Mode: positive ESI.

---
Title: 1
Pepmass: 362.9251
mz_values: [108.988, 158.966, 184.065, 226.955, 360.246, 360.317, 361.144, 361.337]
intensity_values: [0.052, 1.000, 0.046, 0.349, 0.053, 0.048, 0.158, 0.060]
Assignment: Likely inorganic or metal-containing ion. Observed at 633 s.

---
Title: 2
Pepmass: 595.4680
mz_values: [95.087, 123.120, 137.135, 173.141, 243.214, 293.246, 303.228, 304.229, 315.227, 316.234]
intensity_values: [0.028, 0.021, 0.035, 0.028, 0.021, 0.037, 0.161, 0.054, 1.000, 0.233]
ann: [null, null, null, null, null, null, "C18H32NaO2+", null, "C19H32NaO2+", null]
Assignment: C37H64NaO4+; most likely C37H64O4 as [M+Na]+. No structure assigned. Observed at 589 s.
Chance of each structure for C37H64O4 [M+Na]+: CCCCCC=CCC=CCCCCCCCC(=O)OC(C=CCC=CCCCCCC)CCCCCCC(=O)O 0.21; CCCCCC=CCC=CCCCCCCCC(=O)OC(C=CC=CCCCCCCCC(=O)OC)CCCCC (in silico) 0.04; octadeca-9,12-dienoyloxymethyl octadeca-9,12-dienoate, CCCCCC=CCC=CCCCCCCCC(=O)OCOC(=O)CCCCCCCC=CCC=CCCCCC 0.04; not listed 0.71

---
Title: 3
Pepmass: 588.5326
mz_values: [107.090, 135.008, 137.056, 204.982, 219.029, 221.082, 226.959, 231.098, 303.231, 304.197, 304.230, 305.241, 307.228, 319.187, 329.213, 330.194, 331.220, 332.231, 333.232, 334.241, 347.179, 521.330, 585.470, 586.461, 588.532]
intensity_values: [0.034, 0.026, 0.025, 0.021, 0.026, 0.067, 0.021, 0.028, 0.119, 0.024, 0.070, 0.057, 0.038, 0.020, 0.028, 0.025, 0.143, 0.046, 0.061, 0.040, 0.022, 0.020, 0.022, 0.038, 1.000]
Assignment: Tentative composition C38H70NO3+. This scan alone may not settle the call. Observed at 594 s.

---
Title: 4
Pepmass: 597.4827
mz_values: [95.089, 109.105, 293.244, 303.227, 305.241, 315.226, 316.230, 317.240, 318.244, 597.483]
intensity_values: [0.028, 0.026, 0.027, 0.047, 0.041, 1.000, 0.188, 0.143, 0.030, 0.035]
ann: [null, null, null, "C18H32NaO2+", null, "C19H32NaO2+", null, null, null, null]
Assignment: C37H66NaO4+; most likely C37H66O4 as [M+Na]+. No structure assigned. Observed at 617 s.
Chance of each structure for C37H66O4 [M+Na]+: 8-[(Z)-octadec-9-enoyl]oxynonadeca-9,12-dienoic acid, CCCCCCC=CCC=CC(CCCCCCC(=O)O)OC(=O)CCCCCCCC=CCCCCCCCC 0.23; 8-[(9Z,12Z)-nonadeca-9,12-dienoyl]oxyoctadec-9-enoic acid, CCCCCCC=CCC=CCCCCCCCC(=O)OC(C=CCCCCCCCC)CCCCCCC(=O)O 0.03; not listed 0.74

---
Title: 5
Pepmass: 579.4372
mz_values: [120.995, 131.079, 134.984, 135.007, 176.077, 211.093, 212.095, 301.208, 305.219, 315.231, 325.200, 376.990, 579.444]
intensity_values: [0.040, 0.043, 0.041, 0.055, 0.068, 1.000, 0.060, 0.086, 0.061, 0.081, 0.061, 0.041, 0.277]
ann: [null, null, null, null, null, "C9H16NaO4+", null, null, null, null, null, null, "C36H60NaO4+ (precursor)"]
Assignment: C36H60NaO4+; most likely C36H60O4 as [M+Na]+. No structure assigned. This scan alone may not settle the call. Observed at 603 s.
Chance of each structure for C36H60O4 [M+Na]+: CC(C)CCCC(C)C1CCC2C3CC=C4CC(OC(=O)CCCCCCCC(=O)O)CCC4(C)C3CCC12C 0.33; COC(=O)CC(CC(C)C)C(=O)OC1CCC2(C)C(=CCC3C2CCC2(C)C(C(C)CCCC(C)C)CCC32)C1 0.05; not listed 0.62

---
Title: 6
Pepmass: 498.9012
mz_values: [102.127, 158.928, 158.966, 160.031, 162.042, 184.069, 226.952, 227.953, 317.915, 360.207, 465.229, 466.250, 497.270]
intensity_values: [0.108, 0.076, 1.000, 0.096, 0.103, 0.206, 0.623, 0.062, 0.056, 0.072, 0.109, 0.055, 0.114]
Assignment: Likely inorganic or metal-containing ion. Observed at 605 s.

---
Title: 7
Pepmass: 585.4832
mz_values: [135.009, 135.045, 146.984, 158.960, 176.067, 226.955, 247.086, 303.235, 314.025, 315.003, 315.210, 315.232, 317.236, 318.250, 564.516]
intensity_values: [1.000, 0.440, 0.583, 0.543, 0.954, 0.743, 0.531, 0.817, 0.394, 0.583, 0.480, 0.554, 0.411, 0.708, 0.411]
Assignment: Tentative composition C36H66NaO4+. This scan alone may not settle the call. Some main peaks are unassigned, so the spectrum may be mixed. Observed at 633 s.

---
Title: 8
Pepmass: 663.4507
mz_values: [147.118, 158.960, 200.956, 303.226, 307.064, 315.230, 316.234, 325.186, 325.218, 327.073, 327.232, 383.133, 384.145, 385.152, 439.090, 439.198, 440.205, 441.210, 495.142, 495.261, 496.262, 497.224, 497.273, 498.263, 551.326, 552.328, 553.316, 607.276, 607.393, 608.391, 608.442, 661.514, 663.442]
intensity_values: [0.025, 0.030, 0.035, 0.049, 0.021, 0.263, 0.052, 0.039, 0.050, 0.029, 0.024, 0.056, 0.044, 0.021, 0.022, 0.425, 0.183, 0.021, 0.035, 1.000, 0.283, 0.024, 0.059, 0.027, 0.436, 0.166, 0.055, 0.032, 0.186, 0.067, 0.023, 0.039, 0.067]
ann: [null, null, null, null, null, null, null, null, null, null, null, null, null, null, null, "C26H32O4P+", null, null, null, "C30H40O4P+", null, null, null, null, "C34H48O4P+", null, null, null, "C38H56O4P+ (C4H8 lost)", null, null, null, null]
Assignment: [M+H]+ of C42H63O4P, probably Tris(2,4-di-tert-butylphenyl)phosphate, CC(C)(C)c1ccc(OP(=O)(Oc2ccc(C(C)(C)C)cc2C(C)(C)C)Oc2ccc(C(C)(C)C)cc2C(C)(C)C)c(C(C)(C)C)c1. Observed at 591 s.
Chance of each structure for C42H63O4P [M+H]+: Tris(2,4-di-tert-butylphenyl)phosphate, CC(C)(C)c1ccc(OP(=O)(Oc2ccc(C(C)(C)C)cc2C(C)(C)C)Oc2ccc(C(C)(C)C)cc2C(C)(C)C)c(C(C)(C)C)c1 0.81; not listed 0.19

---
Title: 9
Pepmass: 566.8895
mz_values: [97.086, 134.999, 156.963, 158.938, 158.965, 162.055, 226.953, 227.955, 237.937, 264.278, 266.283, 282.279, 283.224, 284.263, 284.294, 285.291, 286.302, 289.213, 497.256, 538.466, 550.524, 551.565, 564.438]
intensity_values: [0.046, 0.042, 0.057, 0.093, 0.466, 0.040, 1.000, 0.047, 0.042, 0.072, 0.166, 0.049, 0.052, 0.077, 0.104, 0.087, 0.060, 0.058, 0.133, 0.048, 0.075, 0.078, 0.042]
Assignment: Likely inorganic or metal-containing ion. This scan alone may not settle the call. Observed at 608 s.

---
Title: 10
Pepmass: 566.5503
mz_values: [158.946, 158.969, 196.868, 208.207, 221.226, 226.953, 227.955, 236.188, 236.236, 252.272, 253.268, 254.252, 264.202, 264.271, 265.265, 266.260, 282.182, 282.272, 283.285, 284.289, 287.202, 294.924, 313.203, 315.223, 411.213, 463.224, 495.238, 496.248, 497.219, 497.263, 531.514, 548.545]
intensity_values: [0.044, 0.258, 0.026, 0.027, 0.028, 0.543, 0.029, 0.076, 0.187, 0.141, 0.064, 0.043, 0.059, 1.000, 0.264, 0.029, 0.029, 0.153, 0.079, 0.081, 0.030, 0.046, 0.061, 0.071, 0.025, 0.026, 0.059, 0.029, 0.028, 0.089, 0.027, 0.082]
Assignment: Likely the lipid Cer 36:1;O2 (C36H71NO3, [M+H]+). Some main peaks are unassigned, so the spectrum may be mixed. Observed at 598 s.

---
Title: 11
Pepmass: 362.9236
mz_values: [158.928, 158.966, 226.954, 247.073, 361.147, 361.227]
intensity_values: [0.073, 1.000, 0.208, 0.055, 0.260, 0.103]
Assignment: Likely inorganic or metal-containing ion. Observed at 597 s.

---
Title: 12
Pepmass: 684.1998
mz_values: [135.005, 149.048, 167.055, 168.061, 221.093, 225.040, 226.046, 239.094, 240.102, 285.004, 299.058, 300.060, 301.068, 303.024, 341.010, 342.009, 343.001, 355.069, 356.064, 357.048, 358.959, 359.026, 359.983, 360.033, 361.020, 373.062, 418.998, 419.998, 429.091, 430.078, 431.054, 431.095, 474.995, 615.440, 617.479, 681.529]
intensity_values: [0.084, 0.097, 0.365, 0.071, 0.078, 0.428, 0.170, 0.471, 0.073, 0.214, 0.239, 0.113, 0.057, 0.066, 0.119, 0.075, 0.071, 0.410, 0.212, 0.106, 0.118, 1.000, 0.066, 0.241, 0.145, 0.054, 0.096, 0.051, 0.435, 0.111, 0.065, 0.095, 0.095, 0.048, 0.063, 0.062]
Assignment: Likely siloxane background ion. Observed at 618 s.

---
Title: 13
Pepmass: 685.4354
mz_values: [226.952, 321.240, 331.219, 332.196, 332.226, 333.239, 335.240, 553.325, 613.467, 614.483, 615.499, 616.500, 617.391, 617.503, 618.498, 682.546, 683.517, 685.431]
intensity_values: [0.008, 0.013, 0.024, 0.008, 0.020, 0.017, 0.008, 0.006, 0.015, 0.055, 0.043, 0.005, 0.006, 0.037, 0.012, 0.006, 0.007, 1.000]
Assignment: Tentative composition C42H63NaO4P+. This ion alone may not settle the call. Observed at 588 s.

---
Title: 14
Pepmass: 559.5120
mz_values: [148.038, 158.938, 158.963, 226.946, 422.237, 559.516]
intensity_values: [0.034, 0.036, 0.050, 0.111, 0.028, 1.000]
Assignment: Likely inorganic or metal-containing ion. This scan alone may not settle the call. Observed at 590 s.

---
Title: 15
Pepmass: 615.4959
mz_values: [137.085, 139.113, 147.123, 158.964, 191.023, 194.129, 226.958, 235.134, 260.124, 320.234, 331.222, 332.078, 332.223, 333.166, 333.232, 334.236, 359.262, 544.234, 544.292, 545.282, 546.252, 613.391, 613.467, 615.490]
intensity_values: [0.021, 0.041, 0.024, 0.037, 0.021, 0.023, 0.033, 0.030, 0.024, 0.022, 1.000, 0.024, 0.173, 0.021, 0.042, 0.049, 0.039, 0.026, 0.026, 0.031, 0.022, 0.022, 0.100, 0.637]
ann: [null, "C9H15O+", null, null, null, null, null, null, null, null, "C19H32NaO3+", null, null, null, null, null, null, null, null, null, null, null, null, "C37H68NaO5+ (precursor)"]
Assignment: Tentative composition C37H68NaO5+. Observed at 609 s.

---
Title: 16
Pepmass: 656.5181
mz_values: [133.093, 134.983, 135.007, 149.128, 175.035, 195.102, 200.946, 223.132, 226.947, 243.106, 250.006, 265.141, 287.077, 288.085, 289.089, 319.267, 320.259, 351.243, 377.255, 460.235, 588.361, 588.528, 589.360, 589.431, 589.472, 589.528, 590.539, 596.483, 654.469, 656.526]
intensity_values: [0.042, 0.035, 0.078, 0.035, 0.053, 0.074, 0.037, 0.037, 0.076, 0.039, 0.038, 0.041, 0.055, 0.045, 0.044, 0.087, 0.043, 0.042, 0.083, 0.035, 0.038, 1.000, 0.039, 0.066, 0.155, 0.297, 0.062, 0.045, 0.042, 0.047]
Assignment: Likely inorganic or metal-containing ion. This scan alone may not settle the call. Observed at 597 s.

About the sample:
Source given for the study: animalia
Instrument: maXis
Preparation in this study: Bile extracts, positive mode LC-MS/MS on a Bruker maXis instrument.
Method: positive mode LC-MS/MS, maXis
Material: bile
Dataset: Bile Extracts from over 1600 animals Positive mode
